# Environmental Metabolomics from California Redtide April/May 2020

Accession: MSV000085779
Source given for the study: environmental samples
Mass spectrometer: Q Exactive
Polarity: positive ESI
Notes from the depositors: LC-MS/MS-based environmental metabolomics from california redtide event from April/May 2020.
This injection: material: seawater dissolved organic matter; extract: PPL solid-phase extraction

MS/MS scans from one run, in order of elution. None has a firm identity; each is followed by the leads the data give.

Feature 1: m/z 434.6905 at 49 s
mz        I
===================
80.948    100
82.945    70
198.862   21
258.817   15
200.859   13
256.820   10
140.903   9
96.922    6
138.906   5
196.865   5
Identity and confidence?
Likely inorganic or metal-containing ion. Confidence 0.80.

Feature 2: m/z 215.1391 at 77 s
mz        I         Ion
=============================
116.071   100       C5H10NO2+ loss of C5H9NO
215.139   15        precursor
86.097    11        C5H12N+
84.081    4
123.081   3
129.102   3
Best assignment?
Ion formula probably C10H19N2O3+. Confidence 0.65.

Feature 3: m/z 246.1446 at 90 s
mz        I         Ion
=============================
212.092   100
166.086   95        C9H12NO2+ loss of CH8N2O2
141.102   67        C7H13N2O+
187.108   62        C8H15N2O3+ loss of C2H5NO
86.097    61        C5H12N+
143.118   46        C7H15N2O+
229.119   43        C10H17N2O4+ loss of NH3
87.056    43        C3H7N2O+
246.148   28        precursor
200.139   27        C9H18N3O2+ loss of CH2O2
110.024   22        C5H4NO2+
132.102   22        C6H14NO2+
183.113   14        C9H15N2O2+ loss of CH5NO2
98.024    11        C4H4NO2+
155.118   10        C8H15N2O+ loss of C2H5NO3
113.108   9         C6H13N2+
85.040    9         C3H5N2O+
124.039   8         C6H6NO2+
211.110   8
171.113   8         C8H15N2O2+ loss of C2H5NO2
84.081    7         C5H10N+
169.098   6         C8H13N2O2+ loss of C2H7NO2
What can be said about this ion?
Likely formula C10H19N3O4 ([M+H]+, ion C10H20N3O4+). Class: Carboxylic acids and derivatives. Confidence 0.97.
Ranked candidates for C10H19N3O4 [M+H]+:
  0.18 Asparaginyl-Isoleucine, CCC(C)C(NC(=O)C(N)CC(N)=O)C(=O)O
  0.04 Asn-Leu, CC(C)CC(NC(=O)C(N)CC(N)=O)C(=O)O
  0.78 something else

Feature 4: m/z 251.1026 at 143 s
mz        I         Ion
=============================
146.060   100       C9H8NO+
88.040    23        C3H6NO2+
86.097    9
84.081    9         C5H10N+
129.102   6
215.078   4
120.081   4
What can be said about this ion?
Ion formula probably C12H15N2O4+. Confidence 0.84.

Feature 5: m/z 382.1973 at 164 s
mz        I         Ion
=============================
173.128   100       C8H17N2O2+
201.123   71        C9H17N2O3+
128.107   61        C7H14NO+
182.081   47        C9H12NO3+
120.081   45        C8H10N+
283.128   39        C13H19N2O5+ loss of C5H9NO
136.076   35        C8H10NO+
84.081    33        C5H10N+
86.097    28        C5H12N+
166.086   27        C9H12NO2+
129.102   24        C6H13N2O+
84.045    18        C4H6NO+
165.055   16        C9H9O3+
237.123   15        C12H17N2O3+
189.087   12        C7H13N2O4+
171.076   11        C7H11N2O3+
138.092   11        C8H12NO+
126.055   10        C6H8NO2+
110.072   10        C5H8N3+
101.071   9         C4H9N2O+
155.118   8         C8H15N2O+
102.055   8         C4H8NO2+
What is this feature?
[M+H]+ of C18H27N3O6; a weak lead is Val-Thr-Tyr, CC(C)C(N)C(=O)NC(C(=O)NC(Cc1ccc(O)cc1)C(=O)O)C(C)O or something close to it. Confidence 0.51.
Ranked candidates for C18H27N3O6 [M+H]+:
  0.28 Val-Thr-Tyr, CC(C)C(N)C(=O)NC(C(=O)NC(Cc1ccc(O)cc1)C(=O)O)C(C)O
  0.72 something else

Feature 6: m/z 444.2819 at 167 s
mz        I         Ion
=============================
86.097    100       C5H12N+
185.165   47        C10H21N2O+
213.160   40        C11H21N2O2+
129.102   37        C6H13N2O+
84.081    36        C5H10N+
143.082   28        C6H11N2O2+
115.087   19        C5H11N2O+
284.197   18        C14H26N3O3+
84.045    15        C4H6NO+
143.118   14        C7H15N2O+
232.129   14        C9H18N3O4+
199.144   13        C10H19N2O2+
218.113   13        C8H16N3O4+
147.077   13        C5H11N2O3+
171.149   13        C9H19N2O+
171.113   12        C8H15N2O2+
157.134   12        C8H17N2O+
147.113   11        C6H15N2O2+
185.129   9         C9H17N2O2+
203.103   9         C8H15N2O4+
130.050   9         C5H8NO3+
161.092   9         C6H13N2O3+
What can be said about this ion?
Ion formula probably C20H38N5O6+. This ion alone may not settle the call. Confidence 0.86.

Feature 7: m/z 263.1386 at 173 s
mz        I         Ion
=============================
263.139   100       precursor
86.097    52        C5H12N+
104.053   26
245.129   10        C14H17N2O2+ loss of H2O
150.058   10
120.081   7         C8H10N+
84.081    7         C5H10N+
217.135   7
166.086   5         C9H12NO2+ loss of C5H7NO
116.071   4         C5H10NO2+
213.103   4         C13H13N2O+ loss of CH6O2
129.102   3         C6H13N2O+
215.139   3
231.113   3         C13H15N2O2+ loss of CH4O
158.097   3         C11H12N+
169.134   2
245.058   2
132.102   2         C6H14NO2+
110.072   2
216.103   2
91.055    2
136.076   2
What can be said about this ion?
Likely formula C14H18N2O3 ([M+H]+, ion C14H19N2O3+). Class: Carboxylic acids and derivatives. A better scan would help confirm this. Confidence 0.86.
Ranked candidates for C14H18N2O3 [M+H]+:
  0.41 Prolylyphenylalanine, O=C(O)C(Cc1ccccc1)NC(=O)C1CCCN1
  0.59 something else

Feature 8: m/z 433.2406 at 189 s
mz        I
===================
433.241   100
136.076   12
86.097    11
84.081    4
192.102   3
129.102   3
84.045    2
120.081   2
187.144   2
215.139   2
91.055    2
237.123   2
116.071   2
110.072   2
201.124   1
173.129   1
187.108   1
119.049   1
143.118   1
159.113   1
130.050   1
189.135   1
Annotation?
Low-mass fragments fit 173.129 C8H17N2O2+, 159.113 C7H15N2O2+, 143.118 C7H15N2O+, 136.076 C8H10NO+, 130.050 C5H8NO3+, 129.102 C6H13N2O+, 120.081 C8H10N+, 116.071 C5H10NO2+, 91.055 C7H7+, 86.097 C5H12N+, 84.081 C5H10N+, 84.045 C4H6NO+. Possible markers: 136.076 (tyrosine immonium), 120.081 (phenylalanine immonium), 86.097 (leucine or isoleucine immonium). Formula candidates: C17H33N6O7+ (score 0.19, explains 100%). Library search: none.

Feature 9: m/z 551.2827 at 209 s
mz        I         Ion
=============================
86.097    100       C5H12N+
133.061   87        C4H9N2O3+
120.081   69        C8H10N+
233.165   48        C14H21N2O+
129.102   28        C6H13N2O+
261.160   26        C15H21N2O2+
330.181   22
84.081    19        C5H10N+
159.076   18        C6H11N2O3+
348.192   17        C18H26N3O4+
291.130   16        C10H19N4O6+
401.219   15
87.056    14        C3H7N2O+
131.082   14        C5H11N2O2+
169.097   14        C8H13N2O2+
84.045    14        C4H6NO+
381.214   12        C18H29N4O5+
204.098   10        C7H14N3O4+
187.072   9         C7H11N2O4+
116.071   9         C5H10NO2+
101.072   8         C4H9N2O+
217.098   8         C12H13N2O2+
Identity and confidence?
Ion formula probably C25H39N6O8+. This spectrum alone may not be enough to confirm it. Confidence 0.77.

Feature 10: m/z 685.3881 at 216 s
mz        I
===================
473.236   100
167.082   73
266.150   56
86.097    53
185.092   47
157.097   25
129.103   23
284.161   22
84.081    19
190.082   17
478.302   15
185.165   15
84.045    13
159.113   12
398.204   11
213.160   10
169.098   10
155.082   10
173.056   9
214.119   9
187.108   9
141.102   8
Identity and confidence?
Low-mass fragments fit 173.056 C6H9N2O4+, 169.098 C8H13N2O2+, 167.082 C8H11N2O2+, 159.113 C7H15N2O2+, 157.097 C7H13N2O2+, 155.082 C7H11N2O2+, 141.102 C7H13N2O+, 129.103 C6H13N2O+, 86.097 C5H12N+, 84.081 C5H10N+, 84.045 C4H6NO+. Possible markers: 86.097 (leucine or isoleucine immonium), 84.081 (lysine or pipecolate immonium). No confident formula. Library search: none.

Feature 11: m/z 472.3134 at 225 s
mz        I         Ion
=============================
86.097    100       C5H12N+
129.102   48        C6H13N2O+
171.113   34        C8H15N2O2+
84.081    32        C5H10N+
143.118   26        C7H15N2O+
185.165   26        C10H21N2O+
270.181   23        C13H24N3O3+
213.160   21        C11H21N2O2+
147.076   20        C5H11N2O3+
199.181   15        C11H23N2O+
260.160   12        C11H22N3O4+
246.145   12        C10H20N3O4+
130.050   11        C5H8NO3+
227.175   11        C12H23N2O2+
84.045    11        C4H6NO+
120.081   10        C8H10N+
133.061   10        C4H9N2O3+
203.139   8         C9H19N2O3+
225.158   6
136.076   6         C8H10NO+
185.129   5         C9H17N2O2+
229.119   5         C10H17N2O4+
Identity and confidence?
Likely formula C22H41N5O6 ([M+H]+, ion C22H42N5O6+). Confidence 0.88.

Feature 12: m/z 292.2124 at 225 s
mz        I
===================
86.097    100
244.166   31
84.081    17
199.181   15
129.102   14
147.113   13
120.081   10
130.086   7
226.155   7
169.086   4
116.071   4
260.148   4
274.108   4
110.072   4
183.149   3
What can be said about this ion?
Low-mass fragments fit 130.086 C6H12NO2+, 129.102 C6H13N2O+, 86.097 C5H12N+, 84.081 C5H10N+. Possible markers: 86.097 (leucine or isoleucine immonium), 84.081 (lysine or pipecolate immonium). No confident formula. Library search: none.

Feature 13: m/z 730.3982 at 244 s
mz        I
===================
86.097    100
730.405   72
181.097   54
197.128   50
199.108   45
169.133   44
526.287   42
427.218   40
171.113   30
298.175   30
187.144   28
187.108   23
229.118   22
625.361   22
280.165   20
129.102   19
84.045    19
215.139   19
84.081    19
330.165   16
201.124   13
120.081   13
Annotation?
Low-mass fragments fit 129.102 C6H13N2O+, 120.081 C8H10N+, 86.097 C5H12N+, 84.081 C5H10N+, 84.045 C4H6NO+. Possible markers: 86.097 (leucine or isoleucine immonium), 84.081 (lysine or pipecolate immonium), 84.045 (glutamate or glutamine fragment). No confident formula. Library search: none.

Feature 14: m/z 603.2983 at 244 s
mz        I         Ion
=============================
86.097    100       C5H12N+
201.123   23        C9H17N2O3+
173.128   21        C8H17N2O2+
201.087   13        C8H13N2O4+
229.118   11        C10H17N2O4+
401.203   9
157.134   9         C8H17N2O+
132.102   8         C6H14NO2+
272.160   8         C12H22N3O4+
185.128   7         C9H17N2O2+
101.071   7         C4H9N2O+
197.129   6         C10H17N2O2+
242.150   6         C11H20N3O3+
231.061   6         C8H11N2O6+
344.145   6         C14H22N3O7+
129.066   6         C5H9N2O2+
129.102   5         C6H13N2O+
185.055   5         C7H9N2O4+
203.139   4         C9H19N2O3+
84.045    4         C4H6NO+
215.139   4         C10H19N2O3+
357.177   4
Which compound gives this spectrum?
Likely formula C25H42N6O11 ([M+H]+, ion C25H43N6O11+). Confidence 0.82.

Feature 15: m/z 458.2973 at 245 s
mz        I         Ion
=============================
86.097    100       C5H12N+
136.076   32        C8H10NO+
129.102   27        C6H13N2O+
120.081   25        C8H10N+
185.128   24        C9H17N2O2+
157.134   21        C8H17N2O+
166.086   17        C9H12NO2+
228.134   16        C10H18N3O3+
84.081    15        C5H10N+
143.118   11        C7H15N2O+
247.108   11        C13H15N2O3+
256.166   11        C12H22N3O3+
171.113   10        C8H15N2O2+
84.045    10        C4H6NO+
265.118   10
183.113   7         C9H15N2O2+
270.181   7         C13H24N3O3+
132.102   7         C6H14NO2+
200.140   6         C9H18N3O2+
299.208   6         C14H27N4O3+
423.120   6
182.129   6         C9H16N3O+
Identity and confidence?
Ion formula probably C21H40N5O6+. Confidence 0.51.

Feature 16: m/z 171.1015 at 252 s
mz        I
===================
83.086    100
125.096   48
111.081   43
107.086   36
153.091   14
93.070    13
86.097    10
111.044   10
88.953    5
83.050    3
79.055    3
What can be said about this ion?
Precursor loses H2O to 153.091, CH2O2 to 125.096, C2H4O2 to 111.081, CH2O2 + H2O to 107.086. Low-mass fragments fit 125.096 C8H13O+, 111.081 C7H11O+, 111.044 C6H7O2+, 107.086 C8H11+, 93.070 C7H9+, 83.086 C6H11+. No confident formula. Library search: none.

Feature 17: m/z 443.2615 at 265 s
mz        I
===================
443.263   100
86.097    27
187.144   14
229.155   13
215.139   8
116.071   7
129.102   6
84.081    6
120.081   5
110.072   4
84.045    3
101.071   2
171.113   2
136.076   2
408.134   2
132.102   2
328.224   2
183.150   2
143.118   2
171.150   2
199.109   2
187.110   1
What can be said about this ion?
Low-mass fragments fit 171.150 C9H19N2O+, 171.113 C8H15N2O2+, 143.118 C7H15N2O+, 136.076 C8H10NO+, 132.102 C6H14NO2+, 129.102 C6H13N2O+, 120.081 C8H10N+, 116.071 C5H10NO2+, 110.072 C5H8N3+, 101.071 C4H9N2O+, 86.097 C5H12N+, 84.081 C5H10N+, 84.045 C4H6NO+. Possible markers: 120.081 (phenylalanine immonium), 86.097 (leucine or isoleucine immonium), 84.081 (lysine or pipecolate immonium). Formula candidates: C19H35N6O6+ (score 0.10, explains 97%). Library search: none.

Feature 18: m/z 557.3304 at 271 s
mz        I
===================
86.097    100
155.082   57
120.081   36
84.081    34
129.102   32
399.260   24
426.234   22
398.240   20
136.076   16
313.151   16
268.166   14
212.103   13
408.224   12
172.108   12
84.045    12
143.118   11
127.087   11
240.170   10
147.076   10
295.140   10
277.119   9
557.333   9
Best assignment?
Low-mass fragments fit 172.108 C7H14N3O2+, 155.082 C7H11N2O2+, 147.076 C5H11N2O3+, 143.118 C7H15N2O+, 136.076 C8H10NO+, 129.102 C6H13N2O+, 127.087 C6H11N2O+, 120.081 C8H10N+, 86.097 C5H12N+, 84.081 C5H10N+, 84.045 C4H6NO+. Possible markers: 136.076 (tyrosine immonium), 120.081 (phenylalanine immonium), 86.097 (leucine or isoleucine immonium). No confident formula. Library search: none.

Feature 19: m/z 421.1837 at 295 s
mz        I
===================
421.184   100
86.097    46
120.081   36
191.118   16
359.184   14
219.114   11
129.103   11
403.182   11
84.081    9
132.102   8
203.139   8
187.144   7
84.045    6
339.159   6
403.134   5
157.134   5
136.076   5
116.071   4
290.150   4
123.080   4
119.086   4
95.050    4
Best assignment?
Low-mass fragments fit 157.134 C8H17N2O+, 136.076 C8H10NO+, 132.102 C6H14NO2+, 129.103 C6H13N2O+, 123.080 C8H11O+, 120.081 C8H10N+, 119.086 C9H11+, 116.071 C5H10NO2+, 95.050 C6H7O+, 86.097 C5H12N+, 84.081 C5H10N+, 84.045 C4H6NO+. Possible markers: 120.081 (phenylalanine immonium), 86.097 (leucine or isoleucine immonium), 84.081 (lysine or pipecolate immonium). No confident formula. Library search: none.

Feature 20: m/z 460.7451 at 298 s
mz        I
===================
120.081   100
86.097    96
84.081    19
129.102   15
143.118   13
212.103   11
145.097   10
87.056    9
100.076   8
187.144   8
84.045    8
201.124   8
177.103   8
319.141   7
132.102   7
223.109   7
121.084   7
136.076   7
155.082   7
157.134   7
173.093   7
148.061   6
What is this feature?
Low-mass fragments fit 173.093 C7H13N2O3+, 157.134 C8H17N2O+, 155.082 C7H11N2O2+, 148.061 C5H10NO4+, 145.097 C6H13N2O2+, 143.118 C7H15N2O+, 136.076 C8H10NO+, 132.102 C6H14NO2+, 129.102 C6H13N2O+, 120.081 C8H10N+, 100.076 C5H10NO+, 87.056 C3H7N2O+, 86.097 C5H12N+, 84.081 C5H10N+, 84.045 C4H6NO+. Possible markers: 120.081 (phenylalanine immonium), 86.097 (leucine or isoleucine immonium), 84.081 (lysine or pipecolate immonium). No confident formula. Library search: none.

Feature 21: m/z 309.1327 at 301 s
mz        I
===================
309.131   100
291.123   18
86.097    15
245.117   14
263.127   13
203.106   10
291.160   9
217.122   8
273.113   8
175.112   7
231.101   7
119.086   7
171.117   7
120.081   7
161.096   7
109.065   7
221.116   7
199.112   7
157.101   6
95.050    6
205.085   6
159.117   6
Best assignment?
Precursor loses H2O to 291.123, 2 H2O to 273.113, CH2O2 to 263.127, CH2O2 + H2O to 245.117. Low-mass fragments fit 171.117 C13H15+, 159.117 C12H15+, 157.101 C12H13+, 120.081 C8H10N+, 119.086 C9H11+, 109.065 C7H9O+, 95.050 C6H7O+, 86.097 C5H12N+. Possible markers: 120.081 (phenylalanine immonium), 86.097 (leucine or isoleucine immonium). No confident formula. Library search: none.

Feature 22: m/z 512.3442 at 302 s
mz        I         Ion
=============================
86.097    100       C5H12N+
284.197   60        C14H26N3O3+
171.113   44        C8H15N2O2+
143.118   30        C7H15N2O+
229.154   26        C11H21N2O3+
169.097   25        C8H13N2O2+
116.071   23        C5H10NO2+
211.144   21        C11H19N2O2+
183.149   20        C10H19N2O+
120.081   17        C8H10N+
141.102   17        C7H13N2O+
185.129   15        C9H17N2O2+
239.176   14        C13H23N2O2+
169.133   13        C9H17N2O+
268.166   12        C13H22N3O3+
157.133   12        C8H17N2O+
129.102   11        C6H13N2O+
282.182   11        C14H24N3O3+
199.181   11        C11H23N2O+
84.081    11        C5H10N+
173.092   10        C7H13N2O3+
381.249   10        C19H33N4O4+
What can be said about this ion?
Ion formula probably C25H46N5O6+. A better scan would help confirm this. Confidence 0.74.
